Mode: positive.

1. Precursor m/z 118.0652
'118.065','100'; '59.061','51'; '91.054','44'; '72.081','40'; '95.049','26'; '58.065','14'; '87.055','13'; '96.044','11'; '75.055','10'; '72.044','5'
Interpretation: Ion formula probably C8H8N+. RT 661 s.

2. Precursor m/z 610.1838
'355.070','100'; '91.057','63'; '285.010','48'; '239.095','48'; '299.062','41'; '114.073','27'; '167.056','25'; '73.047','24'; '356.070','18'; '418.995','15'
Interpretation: Reads as siloxane background ion. RT 662 s.

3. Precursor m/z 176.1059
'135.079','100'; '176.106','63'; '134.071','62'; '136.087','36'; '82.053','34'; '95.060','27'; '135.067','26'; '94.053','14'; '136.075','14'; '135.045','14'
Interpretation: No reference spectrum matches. No formula scored well. By mass alone: 136.087 C7H10N3+, 135.067 C6H7N4+, 134.071 C7H8N3+. RT 664 s.

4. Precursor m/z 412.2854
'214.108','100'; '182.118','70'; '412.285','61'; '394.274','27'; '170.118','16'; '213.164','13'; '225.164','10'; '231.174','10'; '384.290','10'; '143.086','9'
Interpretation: The ion is C26H38NO3+. Likely class: Prenol lipids. RT 665 s.
Annotated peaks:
  412.285: C26H38NO3+ precursor
  394.274: C26H36NO2+ (loss of H2O)
  384.290: C25H38NO2+ (loss of CO)
  231.174: C16H23O+
  225.164: C17H21+
  213.164: C16H21+
  182.118: C10H16NO2+
  170.118: C9H16NO2+
  143.086: C11H11+

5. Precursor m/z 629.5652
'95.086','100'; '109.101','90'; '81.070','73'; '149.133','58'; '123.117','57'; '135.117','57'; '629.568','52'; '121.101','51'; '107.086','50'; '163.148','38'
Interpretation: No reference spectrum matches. Formula candidates: C45H73O+ (100% of fragment height). Top candidate: [M+H]+ of C45H72O. Under C45H73O+: fragment formulas: 163.148 C12H19+, 149.133 C11H17+, 135.117 C10H15+, 123.117 C9H15+, 121.101 C9H13+, 109.101 C8H13+, 107.086 C8H11+, 95.086 C7H11+, 81.070 C6H9+. RT 665 s.

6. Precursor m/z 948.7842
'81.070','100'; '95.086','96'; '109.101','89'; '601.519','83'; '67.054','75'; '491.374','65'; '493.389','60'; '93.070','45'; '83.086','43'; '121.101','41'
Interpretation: Ion formula probably C57H106NO9+. Another ion of the same compound would help confirm this. RT 665 s.
Annotated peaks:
  601.519: C39H69O4+
  493.389: C30H53O5+
  491.374: C30H51O5+
  121.101: C9H13+
  109.101: C8H13+
  95.086: C7H11+
  93.070: C7H9+
  83.086: C6H11+
  81.070: C6H9+
  67.054: C5H7+

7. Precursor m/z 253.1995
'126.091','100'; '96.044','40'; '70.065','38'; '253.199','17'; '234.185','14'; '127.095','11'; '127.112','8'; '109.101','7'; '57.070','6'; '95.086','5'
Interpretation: The ion is C15H26NO2+. The selected precursor is its M+1 isotope peak. RT 666 s.

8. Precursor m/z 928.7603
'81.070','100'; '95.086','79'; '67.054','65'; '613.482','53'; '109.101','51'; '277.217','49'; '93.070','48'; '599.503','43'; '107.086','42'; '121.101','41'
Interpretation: Ion formula probably C57H102NO8+. RT 667 s.
Annotated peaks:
  613.482: C39H65O5+
  599.503: C39H67O4+
  277.217: C18H29O2+
  121.101: C9H13+
  109.101: C8H13+
  107.086: C8H11+
  95.086: C7H11+
  93.070: C7H9+
  81.070: C6H9+
  67.054: C5H7+

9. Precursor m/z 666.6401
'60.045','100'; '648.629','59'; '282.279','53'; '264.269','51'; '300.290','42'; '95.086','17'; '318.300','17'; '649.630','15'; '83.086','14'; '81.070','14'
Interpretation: Tentatively the lipid Cer 42:1;O3 (C42H83NO4, [M+H]+). RT 668 s.
Annotated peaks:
  648.629: C42H82NO3+ (loss of H2O)
  318.300: C18H40NO3+
  300.290: C18H38NO2+
  282.279: C18H36NO+
  264.269: C18H34N+
  95.086: C7H11+
  83.086: C6H11+
  81.070: C6H9+
  60.045: C2H6NO+

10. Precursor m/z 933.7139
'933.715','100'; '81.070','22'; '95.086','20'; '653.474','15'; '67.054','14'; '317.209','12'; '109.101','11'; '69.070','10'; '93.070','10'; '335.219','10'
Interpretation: Ion formula probably C57H98NaO8+. RT 668 s.
Annotated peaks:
  933.715: C57H98NaO8+ precursor
  653.474: C39H66NaO6+
  335.219: C18H32NaO4+
  317.209: C18H30NaO3+
  109.101: C8H13+
  95.086: C7H11+
  93.070: C7H9+
  81.070: C6H9+
  69.070: C5H9+
  67.054: C5H7+

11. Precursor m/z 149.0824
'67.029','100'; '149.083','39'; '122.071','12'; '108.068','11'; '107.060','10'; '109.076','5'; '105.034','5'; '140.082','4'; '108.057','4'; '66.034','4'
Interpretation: Likely formula C7H8N4 ([M+H]+, ion C7H9N4+). RT 668 s.
Annotated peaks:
  149.083: C7H9N4+ precursor
  122.071: C6H8N3+ (loss of HCN)
  109.076: C6H9N2+ (loss of CN2)
  108.068: C6H8N2+•
  108.057: C5H6N3+ (loss of C2H3N)
  107.060: C6H7N2+ (loss of CH2N2)
  67.029: C3H3N2+ (loss of C4H6N2)
Possible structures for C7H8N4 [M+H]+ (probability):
  (4,6-Dimethylpyrimidin-2-yl)cyanamide, Cc1cc(C)nc(NC#N)n1, p=18%
  (2,6-dimethylpyrimidin-4-yl)cyanamide, Cc1cc(NC#N)nc(C)n1, p=10%
  5,7-dimethyl-[1,2,4]triazolo[1,5-a]pyrimidine, Cc1cc(C)n2ncnc2n1, p=6%
  not listed, p=66%

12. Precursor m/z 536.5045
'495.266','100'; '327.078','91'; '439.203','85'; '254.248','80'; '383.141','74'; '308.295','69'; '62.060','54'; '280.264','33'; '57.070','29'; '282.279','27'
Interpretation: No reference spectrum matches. No formula scored well. By mass alone: 62.060 C2H8NO+, 57.070 C4H9+. RT 670 s.

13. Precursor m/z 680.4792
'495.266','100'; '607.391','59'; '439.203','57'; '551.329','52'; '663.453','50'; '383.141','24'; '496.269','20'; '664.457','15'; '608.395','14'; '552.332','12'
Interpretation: Likely Tris(2,4-di-tert-butylphenyl)phosphate, CC(C)(C)c1ccc(OP(=O)(Oc2ccc(C(C)(C)C)cc2C(C)(C)C)Oc2ccc(C(C)(C)C)cc2C(C)(C)C)c(C(C)(C)C)c1 (C42H63O4P, [M+NH4]+). Likely class: Organic phosphoric acids and derivatives. RT 671 s.
Annotated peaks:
  663.453: C42H64O4P+ (loss of NH3)
  607.391: C38H56O4P+ (loss of C4H11N)
  551.329: C34H48O4P+
  495.266: C30H40O4P+
  439.203: C26H32O4P+
  383.141: C22H24O4P+
Possible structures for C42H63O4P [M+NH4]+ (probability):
  Tris(2,4-di-tert-butylphenyl)phosphate, CC(C)(C)c1ccc(OP(=O)(Oc2ccc(C(C)(C)C)cc2C(C)(C)C)Oc2ccc(C(C)(C)C)cc2C(C)(C)C)c(C(C)(C)C)c1, p=86%
  not listed, p=14%

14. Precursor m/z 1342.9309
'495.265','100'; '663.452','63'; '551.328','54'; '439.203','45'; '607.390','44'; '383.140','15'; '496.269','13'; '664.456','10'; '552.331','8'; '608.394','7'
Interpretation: Ion formula probably C84H130NO8P2+. Another ion of the same compound would help confirm this. RT 672 s.

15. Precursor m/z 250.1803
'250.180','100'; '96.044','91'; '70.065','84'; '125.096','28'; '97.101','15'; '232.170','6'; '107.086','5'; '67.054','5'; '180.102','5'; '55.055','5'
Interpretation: [M+H]+ of C15H23NO2; best candidate, uncertain: 1-(2,3-dihydro-1H-pyrrol-1-yl)-2-methyldec-8-ene-1,3-dione, CC=CCCCCC(=O)C(C)C(=O)N1C=CCC1. Likely class: Organooxygen compounds. RT 672 s.
Annotated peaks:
  250.180: C15H24NO2+ precursor
  232.170: C15H22NO+ (loss of H2O)
  180.102: C10H14NO2+ (loss of C5H10)
  125.096: C8H13O+
  107.086: C8H11+
  97.101: C7H13+
  96.044: C5H6NO+
  70.065: C4H8N+
  67.054: C5H7+
  55.055: C4H7+
Possible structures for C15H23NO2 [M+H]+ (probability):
  1-(2,3-dihydro-1H-pyrrol-1-yl)-2-methyldec-8-ene-1,3-dione, CC=CCCCCC(=O)C(C)C(=O)N1C=CCC1, p=51%
  not listed, p=49%

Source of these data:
Source given for the study: Alternaria
Acquired on: Q Exactive
Material: fungal culture extract
Time: 3 weeks
Method: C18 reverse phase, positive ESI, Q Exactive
Extract: ethyl acetate
Data set: Chemical and Genetic Fungal Diversity
